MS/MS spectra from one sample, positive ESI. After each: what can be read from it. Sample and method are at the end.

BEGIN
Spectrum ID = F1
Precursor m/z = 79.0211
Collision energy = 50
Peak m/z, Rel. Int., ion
61.0106, 141, C2H5S+ loss of H2O
63.9979, 229, 
65.9717, 80, 
79.0212, 999, C2H7OS+ precursor
END
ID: Likely formula C2H6OS ([M+H]+, ion C2H7OS+). RT = 7.6 min.
Possible structures for C2H6OS [M+H]+ (probability): Dimethyl sulfoxide, C[S+](C)[O-]: 0.10 | 2-Mercaptoethanol, OCCS: 0.03 | other: 0.87

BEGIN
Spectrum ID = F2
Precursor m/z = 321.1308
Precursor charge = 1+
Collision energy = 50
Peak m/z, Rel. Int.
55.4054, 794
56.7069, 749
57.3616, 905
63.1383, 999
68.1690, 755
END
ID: Ion formula probably C12H26KO7+. This ion alone may not settle the call. Much of the strong signal is not assigned to this ion. RT = 7.6 min

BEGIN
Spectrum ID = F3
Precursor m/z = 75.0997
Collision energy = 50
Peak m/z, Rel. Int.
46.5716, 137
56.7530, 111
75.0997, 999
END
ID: Ion formula C4H12N+; adduct and structure open. The selected precursor is its M+1 isotope peak. RT = 7.6 min

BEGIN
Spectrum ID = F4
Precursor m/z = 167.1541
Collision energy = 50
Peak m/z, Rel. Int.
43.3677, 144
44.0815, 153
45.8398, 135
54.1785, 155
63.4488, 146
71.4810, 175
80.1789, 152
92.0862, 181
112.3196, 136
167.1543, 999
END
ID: Ion formula probably C10H19N2+. This ion alone may not settle the call. Much of the strong signal is not assigned to this ion. RT = 7.6 min

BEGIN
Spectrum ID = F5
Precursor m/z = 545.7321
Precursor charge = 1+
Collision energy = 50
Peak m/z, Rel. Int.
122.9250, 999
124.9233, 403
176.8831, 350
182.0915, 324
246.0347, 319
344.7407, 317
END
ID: Reads as inorganic or metal-containing ion. RT = 7.6 min

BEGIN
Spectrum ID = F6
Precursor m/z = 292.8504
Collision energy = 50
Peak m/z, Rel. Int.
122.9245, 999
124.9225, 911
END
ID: Reads as inorganic or metal-containing ion. The spectrum may be mixed. RT = 7.6 min

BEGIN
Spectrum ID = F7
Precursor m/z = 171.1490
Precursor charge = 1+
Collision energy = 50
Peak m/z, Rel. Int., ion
46.0652, 999, C2H8N+ loss of C7H11NO
53.3317, 408, 
59.6180, 423, 
72.0445, 934, C3H6NO+ loss of C6H13N
86.6144, 440, 
100.4116, 436, 
END
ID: Likely formula C9H18N2O ([M+H]+, ion C9H19N2O+). Class: Organic carbonic acids and derivatives. A better scan would help confirm this. RT = 7.6 min.
Possible structures for C9H18N2O [M+H]+ (probability): 3-Cyclohexyl-1,1-dimethylurea, CN(C)C(=O)NC1CCCCC1: 0.14 | other: 0.86

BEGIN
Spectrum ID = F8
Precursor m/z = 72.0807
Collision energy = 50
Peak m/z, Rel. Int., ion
55.0543, 584, C4H7+ loss of NH3
60.2159, 166, 
62.1123, 174, 
72.0808, 999, C4H10N+ precursor
END
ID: Ion formula C4H10N+; adduct and structure open. A better scan would help confirm this. RT = 7.6 min

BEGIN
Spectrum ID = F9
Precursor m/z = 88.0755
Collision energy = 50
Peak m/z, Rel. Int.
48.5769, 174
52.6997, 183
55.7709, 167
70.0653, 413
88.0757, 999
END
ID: Ion formula C4H10NO+; adduct and structure open. A better scan would help confirm this. RT = 7.6 min

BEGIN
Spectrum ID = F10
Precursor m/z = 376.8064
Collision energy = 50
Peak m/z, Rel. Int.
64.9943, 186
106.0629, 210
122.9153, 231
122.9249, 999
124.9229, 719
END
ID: Reads as inorganic or metal-containing ion. RT = 7.6 min

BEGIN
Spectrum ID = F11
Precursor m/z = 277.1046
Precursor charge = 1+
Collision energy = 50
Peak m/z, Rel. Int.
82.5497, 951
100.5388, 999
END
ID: Ion formula probably C10H22KO6+. This ion alone may not settle the call. Much of the strong signal is not assigned to this ion. RT = 7.6 min

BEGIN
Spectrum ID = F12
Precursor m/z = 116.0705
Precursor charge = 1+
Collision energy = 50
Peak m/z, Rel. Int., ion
42.8786, 36, 
44.7668, 26, 
61.9393, 30, 
62.3249, 28, 
70.0651, 999, C4H8N+ loss of CH2O2
90.8165, 26, 
116.0706, 279, C5H10NO2+ precursor
END
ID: Likely formula C5H9NO2 ([M+H]+, ion C5H10NO2+). Class: Carboxylic acids and derivatives. A better scan would help confirm this. RT = 7.6 min.
Possible structures for C5H9NO2 [M+H]+ (probability): Proline, O=C(O)C1CCCN1: 0.33 | other: 0.67

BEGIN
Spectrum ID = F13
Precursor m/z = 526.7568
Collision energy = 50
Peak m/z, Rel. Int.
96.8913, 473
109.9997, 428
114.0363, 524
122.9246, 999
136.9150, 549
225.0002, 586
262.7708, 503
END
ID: Reads as inorganic or metal-containing ion. A better scan would help confirm this. RT = 7.6 min

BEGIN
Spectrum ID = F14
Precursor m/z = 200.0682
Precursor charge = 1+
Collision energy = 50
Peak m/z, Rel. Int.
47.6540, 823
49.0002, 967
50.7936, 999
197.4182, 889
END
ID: Ion formula C7H15KNO3+; adduct and structure open. This ion alone may not settle the call. Much of the strong signal is not assigned to this ion. RT = 7.7 min

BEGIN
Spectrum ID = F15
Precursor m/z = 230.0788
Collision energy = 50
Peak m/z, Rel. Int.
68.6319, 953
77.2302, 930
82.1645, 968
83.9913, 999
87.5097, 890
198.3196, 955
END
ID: Ion formula C8H17KNO4+; adduct and structure open. This ion alone may not settle the call. Much of the strong signal is not assigned to this ion. RT = 7.7 min

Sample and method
Sample origin: Homo sapiens (uninfected)
Mass spectrometer: Thermo Orbitrap Exploris 240
Health: uninfected
Time: 12 h
Material: red blood cells
Dose: 41 µM
Sample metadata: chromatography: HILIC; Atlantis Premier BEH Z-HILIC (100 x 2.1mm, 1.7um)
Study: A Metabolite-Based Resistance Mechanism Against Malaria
